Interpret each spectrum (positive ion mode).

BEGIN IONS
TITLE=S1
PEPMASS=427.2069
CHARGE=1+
193.0969 100 C10H13N2O2+
173.0807 62
175.0863 57 C10H11N2O+
217.1067 40 C10H17O5+
237.1230 37 C12H17N2O3+ loss of C8H14O5
155.0700 28
111.0442 21 C6H7O2+
299.1598 18 C14H23N2O5+ loss of C6H8O3
149.0708 14 C8H9N2O+
409.1963 13 C20H29N2O7+ loss of H2O
END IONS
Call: Ion C20H31N2O8+, likely [M+H]+ of C20H30N2O8; structure open. Estimated probability 0.86. Eluted at 185 s.

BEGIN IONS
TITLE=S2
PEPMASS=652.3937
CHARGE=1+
103.0757 100 C5H11O2+
147.0470 42 C6H11O2S+
147.1014 30 C7H15O3+
191.0732 21 C8H15O3S+
95.0163 16 C2H7O2S+
235.0991 9
165.0577 8 C6H13O3S+
89.0602 7 C4H9O2+
121.0317 6 C4H9O2S+
117.0912 6 C6H13O2+
END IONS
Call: Ion formula probably C28H62NO13S+. Estimated probability 0.53. Eluted at 187 s.

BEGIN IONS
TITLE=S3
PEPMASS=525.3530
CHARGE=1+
158.1174 100 C8H16NO2+
525.3526 42 C28H49N2O7+ precursor
114.0915 38 C6H12NO+
195.1377 15 C12H19O2+
159.1208 9
173.0806 6
155.0701 5
111.0442 4 C6H7O2+
109.1014 4
217.1065 4
END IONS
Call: Ion formula probably C28H49N2O7+. Estimated probability 0.60. Eluted at 186 s.

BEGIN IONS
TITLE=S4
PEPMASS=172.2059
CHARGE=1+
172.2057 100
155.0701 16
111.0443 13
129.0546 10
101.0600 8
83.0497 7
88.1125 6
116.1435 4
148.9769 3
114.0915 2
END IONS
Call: Ion formula probably C11H26N+. The call may need more than this one scan. Eluted at 187 s.

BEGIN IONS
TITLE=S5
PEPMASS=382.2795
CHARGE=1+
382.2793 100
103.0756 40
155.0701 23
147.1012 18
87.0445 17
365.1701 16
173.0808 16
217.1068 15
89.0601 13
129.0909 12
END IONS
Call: Low-mass fragments fit 89.0601 C4H9O2+, 87.0445 C4H7O2+. Possible markers: 89.0601 (polyethylene glycol unit). Tentative formulas, best first: C18H40NO7+ (score 0.27, explains 64%). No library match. Eluted at 188 s.

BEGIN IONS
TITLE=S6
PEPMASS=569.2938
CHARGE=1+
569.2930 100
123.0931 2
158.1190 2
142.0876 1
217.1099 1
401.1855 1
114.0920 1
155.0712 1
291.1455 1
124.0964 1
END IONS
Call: Ion formula probably C24H50NaO11S+. This ion alone may not settle the call. Eluted at 185 s.

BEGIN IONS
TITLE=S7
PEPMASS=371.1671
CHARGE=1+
371.1668 100 C16H28NaO8+ precursor
101.0600 13 C5H9O2+
89.0601 8 C4H9O2+
133.0859 4 C6H13O3+
123.0917 3
103.0756 3 C5H11O2+
151.0864 2
149.0728 2
114.0928 2
102.0634 1
END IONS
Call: Ion C16H28NaO8+, likely [M+Na]+ of C16H28O8; structure open. This ion alone may not settle the call. Estimated probability 0.84. Eluted at 186 s.

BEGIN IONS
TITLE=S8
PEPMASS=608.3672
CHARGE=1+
103.0756 100 C5H11O2+
147.0470 39 C6H11O2S+
147.1014 31 C7H15O3+
191.0731 21 C8H15O3S+
95.0162 15 C2H7O2S+
235.0992 8
165.0576 7 C6H13O3S+
121.0316 6 C4H9O2S+
104.0789 5
89.0601 5 C4H9O2+
END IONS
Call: Ion formula probably C26H58NO12S+. Estimated probability 0.85. Eluted at 183 s.

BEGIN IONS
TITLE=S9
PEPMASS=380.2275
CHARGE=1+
173.0807 100
217.1068 73 C10H17O5+ loss of C7H17NO3
155.0701 46
111.0442 19 C6H7O2+
261.1328 16 C12H21O6+ loss of C5H13NO2
103.0757 11 C5H11O2+
365.1702 11
174.0841 11
218.1102 10
345.1538 8
END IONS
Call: Ion formula probably C17H34NO8+. Estimated probability 0.75. Eluted at 187 s.

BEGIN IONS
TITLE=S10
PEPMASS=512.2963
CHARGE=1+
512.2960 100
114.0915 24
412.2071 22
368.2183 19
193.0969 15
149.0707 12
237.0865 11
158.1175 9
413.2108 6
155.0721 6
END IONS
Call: No confident formula. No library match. Eluted at 185 s.

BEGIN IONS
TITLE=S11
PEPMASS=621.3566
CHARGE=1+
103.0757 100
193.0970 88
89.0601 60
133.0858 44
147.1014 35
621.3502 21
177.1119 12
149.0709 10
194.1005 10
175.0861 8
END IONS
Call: Low-mass fragments fit 89.0601 C4H9O2+. Possible markers: 89.0601 (polyethylene glycol unit). No confident formula. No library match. Eluted at 187 s.

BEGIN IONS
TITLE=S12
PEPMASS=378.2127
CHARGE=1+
335.2073 100 C16H31O7+ loss of HNCO
248.1389 62
378.2132 57 C17H32NO8+ precursor
89.0602 56 C4H9O2+
88.0762 50 C4H10NO+
103.0756 48 C5H11O2+
133.0859 34 C6H13O3+
217.1069 26 C10H17O5+ loss of C7H15NO3
114.0928 22 C6H12NO+
333.1551 14 C15H25O8+ loss of C2H7N
END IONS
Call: Ion formula probably C17H32NO8+. A better scan would help confirm this. Estimated probability 0.78. Eluted at 184 s.

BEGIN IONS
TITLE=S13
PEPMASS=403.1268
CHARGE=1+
403.1260 100 C18H24KN2O6+ precursor
149.0728 25
123.0917 25 C7H11N2+
114.0915 14 C6H12NO+
89.0602 12 C4H9O2+
158.1173 11 C8H16NO2+
155.0701 11
103.0768 10 C5H11O2+
173.0813 7
133.0878 6 C6H13O3+
END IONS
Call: Ion C18H24KN2O6+, likely [M+K]+ of C18H24N2O6; structure open. This ion alone may not settle the call. Estimated probability 0.79. Eluted at 188 s.

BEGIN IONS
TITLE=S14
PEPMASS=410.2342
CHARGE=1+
365.1701 100 C18H25N2O6+ loss of C2H7N
155.0701 81
259.1073 26
366.1733 26
193.0969 14 C10H13N2O2+
321.1438 12 C16H21N2O5+ loss of C4H11NO
149.0708 11 C8H9N2O+
241.0966 11
89.0601 11 C4H9O2+
277.1544 10 C15H21N2O3+ loss of C5H11NO3
END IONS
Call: Ion formula probably C20H32N3O6+. Estimated probability 0.53. Eluted at 185 s.

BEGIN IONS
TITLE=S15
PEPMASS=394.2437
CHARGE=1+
394.2426 100 C18H36NO8+ precursor
155.0701 82
217.1101 52 C10H17O5+ loss of C8H19NO3
261.1328 51 C12H21O6+ loss of C6H15NO2
173.0808 48
349.1842 38 C16H29O8+ loss of C2H7N
114.0917 35 C6H12NO+
88.0761 32 C4H10NO+
111.0441 24 C6H7O2+
185.0833 23 C9H13O4+
END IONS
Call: Ion C18H36NO8+, likely [M+H]+ of C18H35NO8; structure open. Estimated probability 0.71. Eluted at 186 s.

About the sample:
Source: Homo sapiens
MS platform: Q Exactive
Study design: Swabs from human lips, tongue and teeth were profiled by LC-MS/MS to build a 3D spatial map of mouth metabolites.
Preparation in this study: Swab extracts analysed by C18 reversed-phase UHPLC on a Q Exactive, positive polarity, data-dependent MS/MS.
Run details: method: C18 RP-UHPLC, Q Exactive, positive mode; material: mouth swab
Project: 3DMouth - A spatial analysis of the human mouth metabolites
Tags: Human, Swab, Mouth, Teeth
